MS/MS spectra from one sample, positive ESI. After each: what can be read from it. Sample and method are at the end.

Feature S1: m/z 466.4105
57.0704 | 63 C4H9+ / 59.0497 | 29 C3H7O+ / 67.0546 | 8 C5H7+ / 69.0702 | 15 C5H9+ / 71.0859 | 68 C5H11+ / 73.0287 | 12 C3H5O2+ / 81.0701 | 17 C6H9+ / 83.0859 | 12 C6H11+ / 85.1013 | 56 C6H13+ / 87.0442 | 44 C4H7O2+ / 89.0598 | 100 / 95.0857 | 15 C7H11+ / 97.1012 | 10 C7H13+ / 99.1169 | 7 C7H15+ / 109.1015 | 13 C8H13+ / 117.0912 | 11 C6H13O2+ / 121.1011 | 10 C9H13+ / 123.1168 | 7 C9H15+ / 131.1071 | 9 C7H15O2+ / 133.0861 | 30 / 137.0598 | 9 C8H9O2+ / 239.1491 | 15 C10H23O6+
-> [M+NH4]+ of C25H52O6; a weak lead is CCCCCCCCCCCCCCCOCCOCCOCCOCCOCCO or something close to it. Observed at 2.7 min.
Structure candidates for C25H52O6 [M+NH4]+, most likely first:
  29% CCCCCCCCCCCCCCCOCCOCCOCCOCCOCCO
  3% CC(C)CCCC(C)CCCC(C)CCOCCOCCOCCOCCOCCO
  68% other

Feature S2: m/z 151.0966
67.0546 | 17 C5H7+ loss of CH8O4 / 69.0702 | 3 / 79.0546 | 3 / 81.0702 | 20 / 89.0599 | 100 C4H9O2+ (*CCOCCO) / 91.0544 | 5 / 93.0699 | 11 / 95.0495 | 3 / 95.0856 | 40 / 105.0699 | 8 / 107.0857 | 7 / 109.0647 | 5 / 109.0761 | 2 / 109.1013 | 17 / 123.0806 | 5 / 133.1012 | 8
-> [M+H]+ of C6H14O4, probably Triethylene glycol, OCCOCCOCCO. Observed at 2.7 min.
Structure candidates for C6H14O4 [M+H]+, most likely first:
  79% Triethylene glycol, OCCOCCOCCO
  21% other

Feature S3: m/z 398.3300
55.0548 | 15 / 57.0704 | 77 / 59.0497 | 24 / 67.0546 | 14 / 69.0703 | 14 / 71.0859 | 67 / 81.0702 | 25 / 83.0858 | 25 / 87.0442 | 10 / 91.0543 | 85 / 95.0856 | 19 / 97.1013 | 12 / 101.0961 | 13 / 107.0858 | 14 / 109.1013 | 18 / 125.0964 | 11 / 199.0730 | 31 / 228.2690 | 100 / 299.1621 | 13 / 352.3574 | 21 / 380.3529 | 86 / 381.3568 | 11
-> By mass alone: 125.0964 C8H13O+, 109.1013 C8H13+, 107.0858 C8H11+, 101.0961 C6H13O+, 97.1013 C7H13+, 95.0856 C7H11+, 91.0543 C7H7+, 87.0442 C4H7O2+, 83.0858 C6H11+, 81.0702 C6H9+, 71.0859 C5H11+, 69.0703 C5H9+, 67.0546 C5H7+, 59.0497 C3H7O+, 57.0704 C4H9+, 55.0548 C4H7+. Commonly read as 91.0543 (benzyl or tropylium), though other structures fit. Observed at 2.7 min.

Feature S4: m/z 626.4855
57.0704 | 8 C4H9+ / 59.0497 | 2 / 69.0703 | 2 / 71.0858 | 3 / 81.0702 | 6 C6H9+ / 85.1014 | 3 / 87.0441 | 7 C4H7O2+ / 89.0599 | 19 C4H9O2+ / 91.0575 | 2 / 95.0858 | 3 / 107.0856 | 3 / 109.1012 | 2 / 133.0862 | 7 C6H13O3+ / 283.2629 | 100 C18H35O2+ / 284.2663 | 9 / 358.9392 | 3 / 374.9326 | 11 / 376.9493 | 12 / 388.9477 | 3 / 390.9646 | 7 / 406.9613 | 2 / 475.0617 | 3
-> [M+NH4]+ of C32H64O10; probably CCCCCCCCCCCCCCCC(=O)OCCOCCOCCOCCOCCOCCOCCOCCO or a near isomer. Observed at 2.8 min.
Structure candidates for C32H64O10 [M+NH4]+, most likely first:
  74% CCCCCCCCCCCCCCCC(=O)OCCOCCOCCOCCOCCOCCOCCOCCO
  26% other

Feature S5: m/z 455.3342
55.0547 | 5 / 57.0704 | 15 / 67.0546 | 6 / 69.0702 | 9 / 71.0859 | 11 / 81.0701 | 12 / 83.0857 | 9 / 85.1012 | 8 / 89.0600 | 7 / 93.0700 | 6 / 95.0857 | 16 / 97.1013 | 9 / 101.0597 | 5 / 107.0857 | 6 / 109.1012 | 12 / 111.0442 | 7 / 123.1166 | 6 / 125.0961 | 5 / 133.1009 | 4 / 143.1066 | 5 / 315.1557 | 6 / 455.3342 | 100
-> By mass alone: 133.1009 C10H13+, 125.0961 C8H13O+, 123.1166 C9H15+, 111.0442 C6H7O2+, 109.1012 C8H13+, 107.0857 C8H11+, 101.0597 C5H9O2+, 97.1013 C7H13+, 95.0857 C7H11+, 93.0700 C7H9+, 89.0600 C4H9O2+, 85.1012 C6H13+, 83.0857 C6H11+, 81.0701 C6H9+, 71.0859 C5H11+, 69.0702 C5H9+, 67.0546 C5H7+, 57.0704 C4H9+, 55.0547 C4H7+. Commonly read as 89.0600 (polyethylene glycol unit), though other structures fit. Observed at 2.8 min.

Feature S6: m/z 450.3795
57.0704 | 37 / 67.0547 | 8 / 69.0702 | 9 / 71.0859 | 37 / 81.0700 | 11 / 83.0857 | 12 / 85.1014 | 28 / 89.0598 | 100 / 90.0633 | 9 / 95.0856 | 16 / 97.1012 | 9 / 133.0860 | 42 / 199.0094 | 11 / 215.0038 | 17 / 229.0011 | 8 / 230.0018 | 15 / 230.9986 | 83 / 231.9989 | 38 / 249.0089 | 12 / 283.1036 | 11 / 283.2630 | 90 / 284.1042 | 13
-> By mass alone: 133.0860 C6H13O3+, 97.1012 C7H13+, 95.0856 C7H11+, 89.0598 C4H9O2+, 85.1014 C6H13+, 83.0857 C6H11+, 81.0700 C6H9+, 71.0859 C5H11+, 69.0702 C5H9+, 67.0547 C5H7+, 57.0704 C4H9+. Commonly read as 133.0860 (polyethylene glycol unit), 89.0598 (polyethylene glycol unit), though other structures fit. Observed at 2.8 min.

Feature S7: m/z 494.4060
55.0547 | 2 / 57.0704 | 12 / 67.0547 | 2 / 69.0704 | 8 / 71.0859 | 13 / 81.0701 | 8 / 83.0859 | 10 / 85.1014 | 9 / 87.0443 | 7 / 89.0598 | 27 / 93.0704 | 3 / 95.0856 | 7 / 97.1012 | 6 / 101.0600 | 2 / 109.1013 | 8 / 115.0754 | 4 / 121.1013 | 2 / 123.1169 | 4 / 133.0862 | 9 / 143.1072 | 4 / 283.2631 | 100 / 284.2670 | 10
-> Ion formula probably C26H56NO7+. Much of the strong signal is not assigned to this ion. Observed at 2.8 min.

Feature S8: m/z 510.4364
55.0548 | 4 / 57.0704 | 35 C4H9+ / 59.0496 | 4 C3H7O+ / 69.0703 | 7 C5H9+ / 71.0859 | 37 C5H11+ / 73.0651 | 4 / 81.0701 | 5 C6H9+ / 83.0856 | 9 C6H11+ / 85.1014 | 31 C6H13+ / 87.0442 | 7 C4H7O2+ / 89.0598 | 100 / 95.0857 | 7 C7H11+ / 97.1013 | 10 C7H13+ / 99.1168 | 5 C7H15+ / 109.1015 | 4 C8H13+ / 111.1170 | 5 C8H15+ / 117.0910 | 5 C6H13O2+ / 121.1010 | 3 / 133.0861 | 45 / 177.1125 | 11 / 283.1758 | 10 C12H27O7+ / 493.4091 | 6 C27H57O7+ loss of NH3
-> [M+NH4]+ of C27H56O7; a weak lead is CCCCCCCCCCCCCCCOCCOCCOCCOCCOCCOCCO or something close to it. Observed at 2.8 min.
Structure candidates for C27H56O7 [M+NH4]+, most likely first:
  63% CCCCCCCCCCCCCCCOCCOCCOCCOCCOCCOCCO
  37% other

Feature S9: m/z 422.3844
57.0704 | 30 C4H9+ / 67.0546 | 5 C5H7+ / 69.0703 | 7 C5H9+ / 71.0859 | 30 C5H11+ / 73.0287 | 6 C3H5O2+ / 81.0701 | 9 C6H9+ / 83.0858 | 6 C6H11+ / 85.1014 | 20 C6H13+ / 87.0442 | 8 C4H7O2+ / 89.0598 | 100 / 95.0856 | 12 C7H11+ / 97.1012 | 6 C7H13+ / 107.0704 | 7 C4H11O3+ / 109.1012 | 9 C8H13+ / 123.1167 | 6 C9H15+ / 133.0860 | 39 / 135.1169 | 5 C10H15+ / 151.0971 | 7 C6H15O4+ / 177.1125 | 8 / 195.1228 | 36 C8H19O5+ / 254.9618 | 7 / 405.3599 | 11
-> [M+NH4]+ of C23H48O5; a weak lead is 2-[2-[2-(2-pentadecoxyethoxy)ethoxy]ethoxy]ethanol, CCCCCCCCCCCCCCCOCCOCCOCCOCCO or something close to it. Observed at 2.8 min.
Structure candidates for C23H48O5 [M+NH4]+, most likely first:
  67% 2-[2-[2-(2-pentadecoxyethoxy)ethoxy]ethoxy]ethanol, CCCCCCCCCCCCCCCOCCOCCOCCOCCO
  33% other

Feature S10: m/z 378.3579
57.0704 | 33 C4H9+ / 67.0546 | 7 C5H7+ / 69.0703 | 11 C5H9+ / 71.0859 | 28 C5H11+ / 73.0288 | 9 C3H5O2+ / 81.0701 | 12 C6H9+ / 83.0857 | 10 C6H11+ / 85.1014 | 18 C6H13+ / 87.0443 | 6 C4H7O2+ / 89.0598 | 100 / 93.0701 | 6 C7H9+ / 95.0856 | 15 C7H11+ / 97.1013 | 10 C7H13+ / 107.0855 | 9 C8H11+ / 109.1013 | 13 C8H13+ / 121.1013 | 9 C9H13+ / 123.1170 | 7 C9H15+ / 133.0861 | 27 / 133.1016 | 6 C10H13+ / 135.1169 | 6 C10H15+ / 151.0967 | 61 C6H15O4+ / 355.1935 | 6
-> [M+NH4]+ of C21H44O4; a weak lead is 2-[2-(2-pentadecoxyethoxy)ethoxy]ethanol, CCCCCCCCCCCCCCCOCCOCCOCCO or something close to it. Likely class: Organooxygen compounds. Observed at 2.8 min.
Structure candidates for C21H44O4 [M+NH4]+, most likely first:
  37% 2-[2-(2-pentadecoxyethoxy)ethoxy]ethanol, CCCCCCCCCCCCCCCOCCOCCOCCO
  63% other

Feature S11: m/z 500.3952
57.0704 | 60 C4H9+ / 59.0497 | 26 C3H7O+ / 67.0546 | 3 / 71.0859 | 89 C5H11+ / 81.0702 | 6 C6H9+ / 85.1014 | 45 C6H13+ / 87.0442 | 25 C4H7O2+ / 89.0599 | 20 / 91.0543 | 100 C7H7+ / 95.0855 | 6 C7H11+ / 99.1168 | 3 / 101.0599 | 13 C5H9O2+ / 109.1013 | 7 C8H13+ / 117.0912 | 6 C6H13O2+ / 131.0702 | 8 C6H11O3+ / 131.0849 | 8 C10H11+ / 133.0859 | 2 / 171.1746 | 7 C11H23O+ / 175.0965 | 13 C8H15O4+ / 199.2060 | 2 / 229.2170 | 5 C14H29O2+ / 285.1688 | 7 C15H25O5+
-> Ion formula probably C28H54NO6+. This spectrum alone may not be enough to confirm it. Observed at 2.8 min.

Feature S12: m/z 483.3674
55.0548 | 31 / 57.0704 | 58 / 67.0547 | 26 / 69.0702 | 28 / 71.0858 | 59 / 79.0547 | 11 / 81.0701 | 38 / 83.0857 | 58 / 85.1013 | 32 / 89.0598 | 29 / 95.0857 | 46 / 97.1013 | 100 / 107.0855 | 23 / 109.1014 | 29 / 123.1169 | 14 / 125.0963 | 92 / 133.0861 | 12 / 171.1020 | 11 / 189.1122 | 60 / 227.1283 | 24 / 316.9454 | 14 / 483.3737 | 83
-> Ranked ion formulas (unconfirmed): C28H51O6+ 0.85. If right, neutral C28H50O6, [M+H]+. Assuming C28H51O6+: main product ions: 227.1283 C12H19O4+, 189.1122 C9H17O4+, 171.1020 C9H15O3+, 125.0963 C8H13O+, 123.1169 C9H15+, 109.1014 C8H13+, 107.0855 C8H11+, 97.1013 C7H13+, 95.0857 C7H11+, 85.1013 C6H13+, 83.0857 C6H11+, 81.0701 C6H9+, 79.0547 C6H7+, 71.0858 C5H11+, 69.0702 C5H9+, 67.0547 C5H7+, 57.0704 C4H9+, 55.0548 C4H7+. Observed at 2.8 min.

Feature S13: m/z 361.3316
55.0547 | 2 / 57.0704 | 53 C4H9+ / 59.0497 | 11 C3H7O+ / 69.0703 | 5 C5H9+ / 71.0859 | 45 C5H11+ / 81.0701 | 3 / 83.0858 | 4 C6H11+ / 85.1014 | 31 C6H13+ / 89.0599 | 100 / 95.0858 | 4 C7H11+ / 97.1013 | 4 / 107.0705 | 4 C4H11O3+ / 109.1014 | 3 / 133.0861 | 16 / 151.0968 | 24 C6H15O4+ / 189.0732 | 2 / 229.0004 | 2
-> [M+H]+ of C21H44O4; a weak lead is 2-[2-(2-pentadecoxyethoxy)ethoxy]ethanol, CCCCCCCCCCCCCCCOCCOCCOCCO or something close to it. Observed at 2.8 min.
Structure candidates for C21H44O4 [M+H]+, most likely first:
  66% 2-[2-(2-pentadecoxyethoxy)ethoxy]ethanol, CCCCCCCCCCCCCCCOCCOCCOCCO
  34% other

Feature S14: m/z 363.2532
57.0704 | 100 C4H9+ / 58.0736 | 3 / 67.0546 | 4 C5H7+ / 69.0702 | 4 / 71.0859 | 8 C5H11+ / 81.0701 | 8 C6H9+ / 83.0856 | 3 / 85.1013 | 4 / 89.0597 | 7 / 95.0856 | 7 C7H11+ / 97.1012 | 4 C7H13+ / 99.1169 | 6 C7H15+ / 109.1012 | 6 C8H13+ / 121.1010 | 3 / 123.1166 | 4 / 133.0854 | 2 / 149.0236 | 100 C8H5O3+ / 150.0264 | 4 / 163.0576 | 3 / 177.0730 | 3 / 227.0219 | 4 / 229.0011 | 3
-> [M+H]+ of C22H34O4; a weak lead is Diheptyl phthalate, CCCCCCCOC(=O)c1ccccc1C(=O)OCCCCCCC or something close to it. Likely class: Benzene and substituted derivatives. Observed at 2.8 min.
Structure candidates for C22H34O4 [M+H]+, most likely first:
  30% Diisoheptyl phthalate, CC(C)CCCCOC(=O)c1ccccc1C(=O)OCCCCC(C)C
  13% Diheptyl phthalate, CCCCCCCOC(=O)c1ccccc1C(=O)OCCCCCCC
  8% bis(4,4-dimethylpentyl) benzene-1,2-dicarboxylate, CC(C)(C)CCCOC(=O)c1ccccc1C(=O)OCCCC(C)(C)C
  5% bis(2-ethylpentyl) benzene-1,2-dicarboxylate, CCCC(CC)COC(=O)c1ccccc1C(=O)OCC(CC)CCC
  5% bis(4-methylhexyl) benzene-1,2-dicarboxylate, CCC(C)CCCOC(=O)c1ccccc1C(=O)OCCCC(C)CC
  39% other

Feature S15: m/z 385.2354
57.0705 | 9 C4H9+ / 67.0546 | 4 C5H7+ / 69.0703 | 6 C5H9+ / 71.0858 | 5 C5H11+ / 81.0700 | 7 C6H9+ / 83.0860 | 5 C6H11+ / 95.0857 | 11 C7H11+ / 97.1013 | 4 C7H13+ / 100.0756 | 3 / 107.0856 | 4 C8H11+ / 109.1013 | 7 C8H13+ / 121.1009 | 3 C9H13+ / 123.1167 | 3 C9H15+ / 139.1117 | 3 C9H15O+ / 174.1486 | 3 / 200.2373 | 12 / 201.2408 | 3 / 287.1245 | 5 C15H20NaO4+ loss of C7H14 / 324.3261 | 5 / 352.3220 | 8 / 353.3236 | 4 / 385.2342 | 100 C22H34NaO4+ precursor
-> Ion formula probably C22H34NaO4+. Observed at 2.8 min.

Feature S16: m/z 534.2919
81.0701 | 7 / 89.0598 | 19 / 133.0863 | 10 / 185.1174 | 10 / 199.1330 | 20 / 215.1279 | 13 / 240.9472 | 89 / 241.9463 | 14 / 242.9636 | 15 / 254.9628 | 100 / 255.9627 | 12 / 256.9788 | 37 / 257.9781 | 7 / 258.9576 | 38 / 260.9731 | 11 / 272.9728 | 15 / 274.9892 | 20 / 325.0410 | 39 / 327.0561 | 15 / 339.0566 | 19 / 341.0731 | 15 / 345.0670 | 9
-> By mass alone: 133.0863 C6H13O3+, 89.0598 C4H9O2+, 81.0701 C6H9+. Commonly read as 89.0598 (polyethylene glycol unit), though other structures fit. Observed at 2.8 min.

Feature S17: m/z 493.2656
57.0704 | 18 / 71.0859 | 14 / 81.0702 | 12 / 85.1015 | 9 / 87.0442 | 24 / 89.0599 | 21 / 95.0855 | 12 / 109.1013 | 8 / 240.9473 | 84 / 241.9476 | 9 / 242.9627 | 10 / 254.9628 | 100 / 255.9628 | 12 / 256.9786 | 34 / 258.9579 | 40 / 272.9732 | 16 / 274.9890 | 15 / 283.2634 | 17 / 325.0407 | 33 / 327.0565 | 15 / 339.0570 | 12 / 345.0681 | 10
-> By mass alone: 109.1013 C8H13+, 95.0855 C7H11+, 89.0599 C4H9O2+, 87.0442 C4H7O2+, 85.1015 C6H13+, 81.0702 C6H9+, 71.0859 C5H11+, 57.0704 C4H9+. Commonly read as 89.0599 (polyethylene glycol unit), though other structures fit. Observed at 2.8 min.

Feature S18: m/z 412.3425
55.0548 | 4 C4H7+ / 57.0704 | 46 C4H9+ / 59.0497 | 15 C3H7O+ / 67.0546 | 4 C5H7+ / 69.0703 | 9 C5H9+ / 71.0859 | 60 C5H11+ / 75.0444 | 4 C3H7O2+ / 81.0702 | 5 C6H9+ / 83.0858 | 10 C6H11+ / 85.1013 | 31 C6H13+ / 87.0442 | 7 C4H7O2+ / 89.0599 | 7 / 91.0543 | 100 C7H7+ / 92.0575 | 3 / 95.0857 | 5 C7H11+ / 109.1012 | 5 C8H13+ / 115.0754 | 4 / 131.0854 | 3 / 175.0157 | 16 / 176.0196 | 3 / 199.2055 | 3 / 231.0786 | 7
-> Ion C24H46NO4+, likely [M+NH4]+ of C24H42O4; structure open. Observed at 2.8 min.

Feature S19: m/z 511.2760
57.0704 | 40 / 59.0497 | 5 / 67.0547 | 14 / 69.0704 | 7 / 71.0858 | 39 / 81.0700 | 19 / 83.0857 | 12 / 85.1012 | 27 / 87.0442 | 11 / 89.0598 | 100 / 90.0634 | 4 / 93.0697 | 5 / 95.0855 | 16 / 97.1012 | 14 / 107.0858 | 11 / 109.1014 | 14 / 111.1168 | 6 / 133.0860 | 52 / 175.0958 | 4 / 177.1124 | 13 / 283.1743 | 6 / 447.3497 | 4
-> Ranked ion formulas (unconfirmed): C23H43O12+ 0.62. If right, neutral C23H42O12, [M+H]+. Assuming C23H43O12+: assigned ions: 283.1743 C12H27O7+, 177.1124 C8H17O4+, 133.0860 C6H13O3+, 111.1168 C8H15+, 109.1014 C8H13+, 107.0858 C8H11+, 97.1012 C7H13+, 95.0855 C7H11+, 93.0697 C7H9+, 89.0598 C4H9O2+, 87.0442 C4H7O2+, 85.1012 C6H13+, 83.0857 C6H11+, 81.0700 C6H9+, 71.0858 C5H11+, 69.0704 C5H9+, 67.0547 C5H7+, 59.0497 C3H7O+, 57.0704 C4H9+. Observed at 2.8 min.

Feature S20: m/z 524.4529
57.0704 | 63 C4H9+ / 59.0497 | 32 C3H7O+ / 67.0548 | 7 C5H7+ / 69.0703 | 11 C5H9+ / 71.0859 | 61 C5H11+ / 73.0652 | 4 / 81.0703 | 7 C6H9+ / 83.0858 | 8 C6H11+ / 85.1014 | 53 C6H13+ / 87.0441 | 12 C4H7O2+ / 89.0599 | 100 / 95.0857 | 8 C7H11+ / 97.1011 | 12 C7H13+ / 99.1170 | 6 C7H15+ / 109.1013 | 7 C8H13+ / 111.1169 | 6 C8H15+ / 117.0912 | 11 C6H13O2+ / 131.1069 | 16 C7H15O2+ / 133.0858 | 11 / 147.1021 | 7 C7H15O3+ / 257.2478 | 14 C16H33O2+ / 315.2895 | 10
-> Ion C28H62NO7+, likely [M+NH4]+ of C28H58O7; structure open. Likely class: Organooxygen compounds. Observed at 2.8 min.
Structure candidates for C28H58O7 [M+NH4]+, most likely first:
  49% CCCCCCCCCCCCCCCCOCCOCCOCCOCCOCCOCCO
  51% other

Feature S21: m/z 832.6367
55.0551 | 2 / 57.0703 | 22 C4H9+ / 69.0703 | 2 / 71.0860 | 27 C5H11+ / 73.0653 | 10 C4H9O+ / 83.0858 | 5 C6H11+ / 85.1013 | 20 C6H13+ / 87.0442 | 14 C4H7O2+ / 89.0599 | 100 C4H9O2+ / 97.1012 | 2 / 101.0598 | 10 C5H9O2+ / 115.8745 | 2 / 117.0911 | 9 C6H13O2+ / 129.1285 | 2 / 131.0702 | 3 / 133.0859 | 51 C6H13O3+ / 161.1167 | 2 / 177.1125 | 10 C8H17O4+ / 290.2566 | 2 / 313.3074 | 2
-> [M+NH4]+ of C42H86O14; a weak lead is CCCCCCCCCCCCCCCCOCCOCCOCCOCCOCCOCCOCCOCCOCCOCCOCCOCCOCCO or something close to it. Observed at 2.8 min.
Structure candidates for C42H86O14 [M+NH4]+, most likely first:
  56% CCCCCCCCCCCCCCCCOCCOCCOCCOCCOCCOCCOCCOCCOCCOCCOCCOCCOCCO
  44% other

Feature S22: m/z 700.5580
57.0704 | 21 C4H9+ / 59.0496 | 3 / 69.0702 | 3 / 71.0859 | 24 C5H11+ / 73.0652 | 10 C4H9O+ / 83.0857 | 5 C6H11+ / 85.1014 | 19 C6H13+ / 87.0442 | 8 C4H7O2+ / 89.0598 | 100 C4H9O2+ / 91.0574 | 2 / 97.1013 | 7 C7H13+ / 111.1167 | 4 / 117.0911 | 8 C6H13O2+ / 131.0706 | 3 / 133.0860 | 43 C6H13O3+ / 177.1124 | 13 C8H17O4+ / 447.3488 | 2
-> [M+NH4]+ of C36H74O11; a weak lead is CCCCCCCCCCCCCCCCOCCOCCOCCOCCOCCOCCOCCOCCOCCOCCO or something close to it. Likely class: Organooxygen compounds. Observed at 2.9 min.
Structure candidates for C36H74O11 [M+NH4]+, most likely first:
  40% CCCCCCCCCCCCCCCCOCCOCCOCCOCCOCCOCCOCCOCCOCCOCCO
  60% other

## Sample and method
Instrument: Q Exactive
Run type: blank
Title: ABX 3D Mouse Plates 22-28
